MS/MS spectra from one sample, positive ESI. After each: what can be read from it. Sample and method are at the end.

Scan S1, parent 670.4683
119.0854  21 <C9H11+>
267.2684  3
385.2954  2
413.3252  9 <C24H45O5+>
515.3722  7 <C32H51O5+>
519.3621  3
533.3813  16 <C32H53O6+>
635.4312  2
653.4392  100 <C40H61O7+ (loss of NH3)>
670.4646  72 <precursor>
Call: Ion C40H64NO7+, likely [M+NH4]+ of C40H60O7; structure open. Confidence 0.79. Retention time: 5.4 min.
Possible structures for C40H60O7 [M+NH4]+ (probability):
  CCCCCCCCCCCCCCCCCC(=O)OCC(O)C1OC(c2ccc(C)cc2)OC2COC(c3ccc(C)cc3)OC21: 0.30
  CCCCCCCCCCCCCCCCCC(=O)OCC(O)C1OC(c2ccc(C)c(C)c2)OC2COC(c3ccccc3)OC21 (in silico): 0.03
  CCCCCCCCCCCCCCCC(=O)OCC(O)C1OC(c2ccc(CC)cc2)OC2COC(c3ccc(CC)cc3)OC21 (in silico): 0.03
  not listed: 0.64

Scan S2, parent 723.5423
540.4735  20
664.4676  28 <C36H68NNaO6P+ (loss of C3H9N)>
723.5397  100 <precursor>
Call: Tentatively the lipid SM 34:2;O2 (C39H77N2O6P, [M+Na]+). Confidence 0.56. Retention time: 5.4 min.

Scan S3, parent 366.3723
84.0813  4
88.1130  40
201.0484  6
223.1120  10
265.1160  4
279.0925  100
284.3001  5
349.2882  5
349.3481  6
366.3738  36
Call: Ion formula probably C24H48NO+. Some main peaks are unassigned, so the spectrum may be mixed. Retention time: 5.4 min.

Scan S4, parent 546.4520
55.0605  3
83.0869  5
100.1132  100 <C6H14N+>
123.1122  4
165.0930  3
361.2807  4
388.3499  4
447.3347  3
473.4190  20
546.4551  99 <precursor>
Call: Ion formula probably C34H60NO4+. This scan alone may not settle the call. Confidence 0.71. Retention time: 5.4 min.

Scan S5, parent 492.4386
100.1118  9
101.1155  5
102.1279  100
363.1624  5
363.1761  5
419.2388  8
419.4122  4
429.3752  17 <C29H49O2+ (loss of C2H9NO)>
447.3465  8
475.2931  13
Call: Ion formula probably C31H58NO3+. Confidence 0.78. Retention time: 5.5 min.

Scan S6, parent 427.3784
121.0981  7
139.1087  13
185.1182  100 <C10H17O3+>
203.1205  5
203.1298  9
315.2510  13
315.2590  9
382.2093  7
410.3678  13
427.3762  79 <precursor>
Call: Ion C26H51O4+, likely [M+H]+ of C26H50O4; structure open. Class: Fatty Acyls. This scan alone may not settle the call. Confidence 0.81. Retention time: 5.5 min.
Possible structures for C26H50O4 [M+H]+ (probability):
  Dioctyl sebacate, CCCCCCCCOC(=O)CCCCCCCCC(=O)OCCCCCCCC: 0.29
  bis (2ethylhexyl) sebacate, CCCCC(CC)COC(=O)CCCCCCCCC(=O)OCC(CC)CCCC: 0.13
  not listed: 0.58

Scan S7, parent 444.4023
121.1039  9
139.1120  18 <C9H15O+>
185.1173  92 <C10H17O3+>
203.1250  7
297.2471  18
315.1793  8
315.2540  21 <C18H35O4+>
399.2539  4
427.3073  12
427.3764  100 <C26H51O4+ (loss of NH3)>
Call: Ion C26H54NO4+, likely [M+NH4]+ of C26H50O4; structure open. Class: Fatty Acyls. This scan alone may not settle the call. Confidence 0.89. Retention time: 5.5 min.
Possible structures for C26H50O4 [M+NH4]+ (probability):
  Dioctyl sebacate, CCCCCCCCOC(=O)CCCCCCCCC(=O)OCCCCCCCC: 0.29
  bis(6-methylheptyl) decanedioate, CC(C)CCCCCOC(=O)CCCCCCCCC(=O)OCCCCCC(C)C: 0.06
  not listed: 0.65

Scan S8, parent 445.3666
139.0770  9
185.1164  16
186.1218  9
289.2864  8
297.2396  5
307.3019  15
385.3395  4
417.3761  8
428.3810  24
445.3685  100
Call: Ion formula probably C29H49O3+. This spectrum alone may not be enough to confirm it. Retention time: 5.5 min.

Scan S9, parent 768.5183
184.0752  2 <C12H10NO+>
264.2659  2
310.2760  7 <C19H36NO2+>
361.2740  41 <C23H37O3+>
528.2652  3
578.5270  4
579.5264  21
627.5382  3 <C41H71O4+>
751.4830  3
768.5217  100 <precursor>
Call: Tentatively the lipid PS O-36:5 (C42H74NO9P, [M+H]+). Confidence 0.53. Retention time: 5.5 min.

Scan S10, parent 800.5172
146.9828  1 <C2H5NaO4P+>
184.0729  1
391.2843  1
392.2859  2
595.4656  2
615.5197  1
617.4565  12
704.5228  1
741.4443  13 <C41H67NaO8P+ (loss of C3H9N)>
800.5209  100 <precursor>
Call: Tentatively the lipid PC 36:6 (C44H76NO8P, [M+Na]+). Confidence 0.58. Retention time: 5.5 min.

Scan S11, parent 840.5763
651.5307  19
652.5368  4
653.5394  22
654.5440  16
655.5475  40
697.5070  25
698.5137  23 <C39H73NO7P+>
699.5189  100
782.5598  3
823.5483  3
Call: Ion C46H83NO10P+, likely [M+H]+ of C46H82NO10P; structure open. This scan alone may not settle the call. Confidence 0.74. Retention time: 5.7 min.

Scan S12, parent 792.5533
184.0732  17 <C5H15NO4P+>
603.5355  16 <C39H71O4+>
649.5098  1
650.5079  1
651.5274  10
775.5485  1
792.5529  100 <precursor>
Call: Ion formula probably C45H79NO8P+. Confidence 0.79. Retention time: 5.9 min.

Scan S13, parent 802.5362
184.0734  1
445.2185  1
597.5030  1
619.4708  10
627.5402  1
630.5394  2
647.4936  2
743.4605  13 <C41H69NaO8P+ (loss of C3H9N)>
802.5355  100 <precursor>
Call: Likely the lipid PC 36:5 (C44H78NO8P, [M+Na]+). Confidence 0.83. Retention time: 5.9 min.

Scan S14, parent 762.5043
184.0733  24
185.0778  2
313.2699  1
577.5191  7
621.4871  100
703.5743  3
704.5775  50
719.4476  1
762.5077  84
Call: Composition C43H73NO8P+; not identified further. Retention time: 6.0 min.

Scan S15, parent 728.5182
146.9820  2 <C2H5NaO4P+>
523.4722  5
545.4532  11 <C33H62NaO4+>
669.4444  16 <C35H67NaO8P+ (loss of C3H9N)>
726.2018  1
728.5181  100 <precursor>
Call: Ion C38H76NNaO8P+, likely [M+Na]+ of C38H76NO8P; structure open. Class: Glycerophospholipids. Confidence 0.75. Retention time: 6.1 min.

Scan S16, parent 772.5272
383.2538  1
385.2735  32
388.2615  15 <C20H39NO4P+>
508.2878  2
579.5383  1
581.5363  1
583.5510  1
631.5076  10
754.5189  1 <C45H73NO6P+ (loss of H2O)>
772.5267  100 <precursor>
Call: Likely the lipid PE O-40:9 (C45H74NO7P, [M+H]+). Confidence 0.71. Retention time: 6.2 min.

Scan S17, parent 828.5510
184.0725  1
623.4991  2
645.4846  15
769.4766  18 <C43H71NaO8P+ (loss of C3H9N)>
806.5663  4
807.5718  3
825.9106  1
828.5512  100 <precursor>
Call: Ion C46H80NNaO8P+, likely [M+Na]+ of C46H80NO8P; structure open. Class: Glycerophospholipids. Confidence 0.76. Retention time: 6.3 min.

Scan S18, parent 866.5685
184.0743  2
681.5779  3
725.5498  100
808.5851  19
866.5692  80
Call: Composition C51H81NO8P+; not identified further. Retention time: 6.4 min.

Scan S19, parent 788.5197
184.0732  100
185.0762  14
186.0773  11
603.5305  31
605.5012  6
625.5145  8
647.5004  69
729.4739  12 <C40H69NNaO7P+•>
745.4758  33 <C41H71NaO8P+ (loss of C2H5N)>
Call: Ion formula probably C43H76NNaO8P+. Confidence 0.66. Retention time: 6.5 min.

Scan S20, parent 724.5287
203.1795  3 <C15H23+>
266.2849  4 <C18H36N+>
269.2279  2
279.2689  3 <C19H35O+>
361.2737  61 <C23H37O3+>
364.2614  39 <C18H39NO4P+>
484.2824  6 <C25H43NO6P+>
583.5084  23 <C39H67O3+>
706.5148  3 <C41H73NO6P+ (loss of H2O)>
724.5258  100 <precursor>
Call: Tentatively the lipid PE O-36:5 (C41H74NO7P, [M+H]+). Confidence 0.59. Retention time: 6.6 min.

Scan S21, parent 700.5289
266.2892  2
279.2668  2
311.2637  2
313.2751  2 <C19H37O3+>
337.2751  46 <C21H37O3+>
364.2622  22
460.2836  4 <C23H43NO6P+>
559.5078  13 <C37H67O3+>
682.5152  2
700.5272  100 <precursor>
Call: Tentatively the lipid PE O-34:3 (C39H74NO7P, [M+H]+). Confidence 0.58. Retention time: 6.8 min.

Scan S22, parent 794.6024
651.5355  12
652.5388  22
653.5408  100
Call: Ion formula probably C46H83NO7P+. What was isolated is the M+2 isotope of that ion. Confidence 0.58. Retention time: 6.8 min.

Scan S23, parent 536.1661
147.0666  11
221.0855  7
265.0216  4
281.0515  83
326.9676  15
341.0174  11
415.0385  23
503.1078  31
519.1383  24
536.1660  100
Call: Likely siloxane background ion. Confidence 0.95. Retention time: 6.9 min.

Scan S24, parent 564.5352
250.2537  9 <C17H32N+>
262.2539  88 <C18H32N+>
280.2650  15 <C18H34NO+>
284.2948  2
516.5134  5 <C35H66NO+ (loss of CH4O2)>
528.5135  16 <C36H66NO+ (loss of 2 H2O)>
544.7856  1
546.5251  100 <C36H68NO2+ (loss of H2O)>
564.5363  24 <precursor>
Call: Tentatively the lipid Cer 36:2;O2 (C36H69NO3, [M+H]+). Confidence 0.58. Retention time: 7.0 min.

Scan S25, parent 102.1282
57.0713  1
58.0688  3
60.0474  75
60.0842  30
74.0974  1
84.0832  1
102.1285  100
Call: Ion formula probably C6H16N+. Retention time: 7.0 min.

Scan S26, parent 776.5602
184.0733  3 <C5H15NO4P+>
294.3152  3 <C20H40N+>
307.2993  3 <C21H39O+>
385.2737  59
392.2931  32
413.3043  4
508.2815  4 <C27H43NO6P+>
635.5383  21
758.5464  3 <C45H77NO6P+ (loss of H2O)>
776.5589  100 <precursor>
Call: Tentatively the lipid PE O-40:7 (C45H78NO7P, [M+H]+). Confidence 0.51. Retention time: 7.0 min.

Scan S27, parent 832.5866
184.0734  4
627.5332  1
649.5167  11
773.5099  11 <C43H75NaO8P+ (loss of C3H9N)>
774.6020  1
810.6028  1
811.6082  1
832.5833  100 <precursor>
Call: Ion C46H84NNaO8P+, likely [M+Na]+ of C46H84NO8P; structure open. Class: Glycerophospholipids. Confidence 0.79. Retention time: 7.1 min.

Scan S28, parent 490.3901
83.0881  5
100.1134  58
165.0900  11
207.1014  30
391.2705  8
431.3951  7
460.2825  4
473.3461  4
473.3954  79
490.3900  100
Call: Ion formula probably C30H52NO4+. This scan alone may not settle the call. Retention time: 7.1 min.

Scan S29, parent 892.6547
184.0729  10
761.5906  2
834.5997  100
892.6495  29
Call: Composition C48H94NO11S+; not identified further. This scan alone may not settle the call. Some main peaks are unassigned, so the spectrum may be mixed. Retention time: 7.2 min.

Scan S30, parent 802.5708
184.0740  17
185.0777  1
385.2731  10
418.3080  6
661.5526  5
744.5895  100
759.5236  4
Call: Ion formula probably C47H81NO7P+. Retention time: 7.3 min.

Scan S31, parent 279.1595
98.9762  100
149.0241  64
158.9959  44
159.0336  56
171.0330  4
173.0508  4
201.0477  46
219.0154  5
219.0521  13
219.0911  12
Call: Reads as calcium adduct ion (CaC10H27N2O4+). Confidence 0.73. Retention time: 7.3 min.

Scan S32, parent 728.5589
307.3017  2 <C21H39O+>
337.2751  41 <C21H37O3+>
339.2898  11 <C21H39O3+>
364.2629  3
365.3077  5
390.2783  6
392.2941  21
460.2858  3 <C23H43NO6P+>
587.5385  17 <C39H71O3+>
728.5587  100 <precursor>
Call: Tentatively the lipid PE O-36:3 (C41H78NO7P, [M+H]+). Confidence 0.52. Retention time: 7.3 min.

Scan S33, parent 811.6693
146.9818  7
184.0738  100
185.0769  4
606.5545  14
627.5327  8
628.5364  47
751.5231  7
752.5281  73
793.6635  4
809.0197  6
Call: [M+H]+ of SM 42:3;O2, C47H91N2O6P. Retention time: 7.5 min.

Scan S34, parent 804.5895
294.3160  1
307.2989  2
392.2934  21
413.3055  41
466.3293  1
536.3159  3 <C29H47NO6P+>
663.5712  15 <C45H75O3+>
786.5787  2
802.0197  1
804.5903  100 <precursor>
Call: Tentatively the lipid PE O-42:7 (C47H82NO7P, [M+H]+). Confidence 0.63. Retention time: 7.5 min.

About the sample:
Sample origin: Mus musculus
This injection: material: retina; health: diabetic; enos background: +/+; genotype: db/db
Data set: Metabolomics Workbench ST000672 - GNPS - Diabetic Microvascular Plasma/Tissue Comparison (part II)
Tags: Metabolomics Workbench, ST000672, MS analysis
